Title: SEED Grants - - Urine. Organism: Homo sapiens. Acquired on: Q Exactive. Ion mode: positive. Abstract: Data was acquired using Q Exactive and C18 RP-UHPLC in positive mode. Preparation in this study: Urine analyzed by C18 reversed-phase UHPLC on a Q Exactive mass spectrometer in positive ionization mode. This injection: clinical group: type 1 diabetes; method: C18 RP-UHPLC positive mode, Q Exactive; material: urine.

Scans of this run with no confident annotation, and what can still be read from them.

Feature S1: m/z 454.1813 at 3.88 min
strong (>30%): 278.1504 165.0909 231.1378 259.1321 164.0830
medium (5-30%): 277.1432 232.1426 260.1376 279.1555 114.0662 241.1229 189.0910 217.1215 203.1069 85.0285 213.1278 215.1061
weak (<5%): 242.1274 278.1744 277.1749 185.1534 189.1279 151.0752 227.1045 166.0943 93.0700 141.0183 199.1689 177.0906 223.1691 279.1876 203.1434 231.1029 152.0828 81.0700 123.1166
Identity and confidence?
Precursor loses C6H8O6 to 278.1504. Tentative formulas, best first: C20H28N3O9+ (score 0.60, explains 98%). If right, neutral C20H27N3O9, [M+H]+. Assuming C20H28N3O9+: peaks explained: 278.1504 C14H20N3O3+, 277.1432 C16H21O4+, 259.1321 C16H19O3+, 241.1229 C16H17O2+, 231.1378 C15H19O2+, 217.1215 C14H17O2+, 215.1061 C14H15O2+, 213.1278 C15H17O+, 203.1069 C13H15O2+, 189.0910 C12H13O2+, 165.0909 C10H13O2+, 114.0662 C4H8N3O+, 85.0285 C4H5O2+.

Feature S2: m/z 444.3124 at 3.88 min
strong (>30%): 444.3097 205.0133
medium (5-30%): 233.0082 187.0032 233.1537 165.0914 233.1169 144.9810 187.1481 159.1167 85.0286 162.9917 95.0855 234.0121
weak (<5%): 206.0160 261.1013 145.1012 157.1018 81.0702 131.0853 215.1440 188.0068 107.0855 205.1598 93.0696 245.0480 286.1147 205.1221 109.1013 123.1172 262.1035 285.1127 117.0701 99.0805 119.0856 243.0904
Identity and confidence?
By mass alone: 165.0914 C10H13O2+, 159.1167 C12H15+, 157.1018 C12H13+, 145.1012 C11H13+, 131.0853 C10H11+, 123.1172 C9H15+, 119.0856 C9H11+, 117.0701 C9H9+, 109.1013 C8H13+, 107.0855 C8H11+, 99.0805 C6H11O+, 95.0855 C7H11+, 93.0696 C7H9+, 85.0286 C4H5O2+, 81.0702 C6H9+.

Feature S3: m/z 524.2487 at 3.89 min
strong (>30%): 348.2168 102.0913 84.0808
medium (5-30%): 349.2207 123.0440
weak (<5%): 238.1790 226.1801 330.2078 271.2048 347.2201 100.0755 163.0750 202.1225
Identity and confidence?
Ion C26H38NO10+, likely [M+H]+ of C26H37NO10; structure open.
Fragment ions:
  348.2168 C20H30NO4+
  238.1790 C14H24NO2+
  123.0440 C7H7O2+
  102.0913 C5H12NO+
  84.0808 C5H10N+

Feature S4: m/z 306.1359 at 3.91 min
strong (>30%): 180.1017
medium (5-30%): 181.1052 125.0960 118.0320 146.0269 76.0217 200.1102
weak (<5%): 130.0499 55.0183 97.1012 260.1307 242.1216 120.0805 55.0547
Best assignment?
Ion C13H24NO5S+, likely [M+H]+ of C13H23NO5S; structure open. Likely class: Carboxylic acids and derivatives. A better scan would help confirm this.
Fragment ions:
  200.1102 C10H18NOS+
  180.1017 C10H14NO2+
  146.0269 C5H8NO2S+
  125.0960 C8H13O+
  118.0320 C4H8NOS+
  76.0217 C2H6NS+

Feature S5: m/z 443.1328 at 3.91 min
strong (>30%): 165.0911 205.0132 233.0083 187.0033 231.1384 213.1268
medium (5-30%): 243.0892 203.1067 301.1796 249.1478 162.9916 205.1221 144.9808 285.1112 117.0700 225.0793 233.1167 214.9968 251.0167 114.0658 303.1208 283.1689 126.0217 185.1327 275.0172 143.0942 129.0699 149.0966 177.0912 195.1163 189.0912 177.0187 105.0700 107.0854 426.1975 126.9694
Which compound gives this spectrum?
By mass alone: 149.0966 C10H13O+, 129.0699 C10H9+, 117.0700 C9H9+, 114.0658 C4H8N3O+, 107.0854 C8H11+, 105.0700 C8H9+.

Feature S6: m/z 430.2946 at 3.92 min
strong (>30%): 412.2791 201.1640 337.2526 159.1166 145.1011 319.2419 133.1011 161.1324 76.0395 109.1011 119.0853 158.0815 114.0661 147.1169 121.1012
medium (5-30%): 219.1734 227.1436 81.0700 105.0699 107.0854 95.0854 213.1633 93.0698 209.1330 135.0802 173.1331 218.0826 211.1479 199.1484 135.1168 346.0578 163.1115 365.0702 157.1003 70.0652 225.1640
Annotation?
The ion is C26H40NO4+.
Fragment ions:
  337.2526 C24H33O+
  319.2419 C24H31+
  227.1436 C16H19O+
  225.1640 C17H21+
  219.1734 C15H23O+
  213.1633 C16H21+
  211.1479 C16H19+
  209.1330 C16H17+
  201.1640 C15H21+
  199.1484 C15H19+
  173.1331 C13H17+
  163.1115 C11H15O+
  161.1324 C12H17+
  159.1166 C12H15+
  158.0815 C7H12NO3+
  157.1003 C12H13+
  147.1169 C11H15+
  145.1011 C11H13+
  135.1168 C10H15+
  135.0802 C9H11O+
  133.1011 C10H13+
  121.1012 C9H13+
  119.0853 C9H11+
  109.1011 C8H13+
  107.0854 C8H11+
  105.0699 C8H9+
  95.0854 C7H11+
  93.0698 C7H9+
  81.0700 C6H9+
  76.0395 C2H6NO2+
  70.0652 C4H8N+

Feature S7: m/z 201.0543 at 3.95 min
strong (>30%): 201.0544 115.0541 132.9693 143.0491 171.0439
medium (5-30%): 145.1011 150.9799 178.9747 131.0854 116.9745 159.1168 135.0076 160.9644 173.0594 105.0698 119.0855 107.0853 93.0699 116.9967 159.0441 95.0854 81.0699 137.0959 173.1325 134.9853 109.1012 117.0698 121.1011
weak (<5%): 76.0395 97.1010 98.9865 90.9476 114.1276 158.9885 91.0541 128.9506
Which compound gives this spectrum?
The ion is C12H9O3+.

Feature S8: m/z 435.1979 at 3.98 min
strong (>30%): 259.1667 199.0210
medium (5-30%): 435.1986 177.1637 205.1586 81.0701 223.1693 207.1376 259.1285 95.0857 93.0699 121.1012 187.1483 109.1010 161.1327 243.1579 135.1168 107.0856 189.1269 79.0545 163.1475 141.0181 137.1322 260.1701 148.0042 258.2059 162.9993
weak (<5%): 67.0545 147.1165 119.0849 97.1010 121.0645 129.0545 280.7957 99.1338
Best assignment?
Ion C21H32NaO8+, likely [M+Na]+ of C21H32O8; structure open.
Fragment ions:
  435.1986 precursor
  259.1667 C15H24NaO2+
  243.1579 C13H23O4+
  223.1693 C14H23O2+
  207.1376 C13H19O2+
  205.1586 C14H21O+
  199.0210 C6H8NaO6+
  189.1269 C13H17O+
  187.1483 C14H19+
  177.1637 C13H21+
  163.1475 C12H19+
  162.9993 C6H4NaO4+
  161.1327 C12H17+
  147.1165 C11H15+
  141.0181 C6H5O4+
  137.1322 C10H17+
  135.1168 C10H15+
  121.1012 C9H13+
  119.0849 C9H11+
  109.1010 C8H13+
  107.0856 C8H11+
  97.1010 C7H13+
  95.0857 C7H11+
  93.0699 C7H9+
  81.0701 C6H9+
  79.0545 C6H7+
  67.0545 C5H7+

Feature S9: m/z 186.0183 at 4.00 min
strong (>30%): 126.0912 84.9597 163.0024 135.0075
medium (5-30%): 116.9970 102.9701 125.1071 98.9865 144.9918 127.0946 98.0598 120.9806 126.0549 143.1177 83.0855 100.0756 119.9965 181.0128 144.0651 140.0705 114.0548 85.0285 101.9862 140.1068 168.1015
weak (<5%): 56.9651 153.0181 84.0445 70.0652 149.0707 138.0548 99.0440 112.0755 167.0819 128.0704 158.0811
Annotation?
Unassigned.

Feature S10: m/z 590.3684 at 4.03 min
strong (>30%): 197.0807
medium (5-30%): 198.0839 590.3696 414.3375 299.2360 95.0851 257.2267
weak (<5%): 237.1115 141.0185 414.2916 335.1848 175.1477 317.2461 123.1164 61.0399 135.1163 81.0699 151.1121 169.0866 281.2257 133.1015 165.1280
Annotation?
Tentative composition C33H52NO8+. A better scan would help confirm this.
Fragment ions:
  590.3696 precursor
  414.3375 C27H44NO2+
  299.2360 C21H31O+
  257.2267 C19H29+
  237.1115 C13H17O4+
  197.0807 C10H13O4+
  95.0851 C7H11+

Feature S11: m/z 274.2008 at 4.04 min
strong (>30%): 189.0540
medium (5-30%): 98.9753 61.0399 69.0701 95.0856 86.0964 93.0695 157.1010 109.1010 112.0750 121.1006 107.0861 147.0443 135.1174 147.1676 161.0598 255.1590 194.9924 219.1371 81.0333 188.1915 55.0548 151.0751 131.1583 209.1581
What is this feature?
Tentative composition C14H28NO4+. Some main peaks are unassigned, so the spectrum may be mixed.

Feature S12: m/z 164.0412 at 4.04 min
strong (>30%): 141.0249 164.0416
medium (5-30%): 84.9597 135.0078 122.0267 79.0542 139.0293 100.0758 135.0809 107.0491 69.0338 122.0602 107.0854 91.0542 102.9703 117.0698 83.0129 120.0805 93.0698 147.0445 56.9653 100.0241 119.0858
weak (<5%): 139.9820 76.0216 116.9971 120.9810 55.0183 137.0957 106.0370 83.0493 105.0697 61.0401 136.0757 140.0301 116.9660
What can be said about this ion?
By mass alone: 91.0542 C7H7+, 83.0129 C4H3O2+.

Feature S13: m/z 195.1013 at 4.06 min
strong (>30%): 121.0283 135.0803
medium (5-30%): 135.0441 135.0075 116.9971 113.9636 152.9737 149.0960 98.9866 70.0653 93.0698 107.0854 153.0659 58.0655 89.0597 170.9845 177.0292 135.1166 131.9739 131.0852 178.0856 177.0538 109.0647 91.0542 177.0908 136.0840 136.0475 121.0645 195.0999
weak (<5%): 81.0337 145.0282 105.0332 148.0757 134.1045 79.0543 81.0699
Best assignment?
Precursor loses CH2O2 to 149.0960, C2H4O2 to 135.0803. By mass alone: 153.0659 C7H9N2O2+, 149.0960 C10H13O+, 135.1166 C10H15+, 135.0803 C9H11O+, 131.0852 C10H11+, 109.0647 C7H9O+, 107.0854 C8H11+, 93.0698 C7H9+, 91.0542 C7H7+, 89.0597 C4H9O2+, 70.0653 C4H8N+, 58.0655 C3H8N+.

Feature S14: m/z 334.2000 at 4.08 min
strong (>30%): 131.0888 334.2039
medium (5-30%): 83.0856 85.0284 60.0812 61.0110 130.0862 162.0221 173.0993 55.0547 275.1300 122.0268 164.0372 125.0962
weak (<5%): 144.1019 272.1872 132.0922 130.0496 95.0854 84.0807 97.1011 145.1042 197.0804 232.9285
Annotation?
By mass alone: 130.0862 C6H12NO2+, 125.0962 C8H13O+, 85.0284 C4H5O2+, 83.0856 C6H11+, 60.0812 C3H10N+, 55.0547 C4H7+. Often a marker: 85.0284 (the acylcarnitine marker); isomers are possible.

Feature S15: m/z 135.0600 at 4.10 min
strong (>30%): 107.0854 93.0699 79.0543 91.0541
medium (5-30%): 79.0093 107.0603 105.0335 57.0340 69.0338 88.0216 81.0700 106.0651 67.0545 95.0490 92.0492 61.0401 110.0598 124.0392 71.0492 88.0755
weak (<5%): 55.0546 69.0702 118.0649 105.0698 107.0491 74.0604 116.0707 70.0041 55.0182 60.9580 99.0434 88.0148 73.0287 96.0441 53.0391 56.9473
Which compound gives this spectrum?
By mass alone: 88.0755 C4H10NO+, 71.0492 C4H7O+, 57.0340 C3H5O+.

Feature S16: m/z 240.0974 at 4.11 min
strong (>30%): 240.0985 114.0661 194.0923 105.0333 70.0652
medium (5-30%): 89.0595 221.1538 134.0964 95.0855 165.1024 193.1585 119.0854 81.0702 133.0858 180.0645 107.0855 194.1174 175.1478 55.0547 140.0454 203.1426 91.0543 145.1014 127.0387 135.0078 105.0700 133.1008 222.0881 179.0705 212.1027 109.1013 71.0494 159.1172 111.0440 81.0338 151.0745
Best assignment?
Tentative composition C10H14N3O4+. A better scan would help confirm this.
Fragment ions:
  240.0985 precursor
  222.0881 C10H12N3O3+
  212.1027 C9H14N3O3+
  194.0923 C9H12N3O2+
  180.0645 C9H10NO3+
  165.1024 C9H13N2O+
  151.0745 C9H11O2+
  140.0454 C5H6N3O2+
  134.0964 C9H12N+
  127.0387 C6H7O3+
  119.0854 C9H11+
  114.0661 C4H8N3O+
  111.0440 C6H7O2+
  109.1013 C8H13+
  107.0855 C8H11+
  105.0700 C8H9+
  105.0333 C7H5O+
  95.0855 C7H11+
  91.0543 C7H7+
  89.0595 C4H9O2+
  81.0702 C6H9+
  81.0338 C5H5O+
  71.0494 C4H7O+
  70.0652 C4H8N+
  55.0547 C4H7+
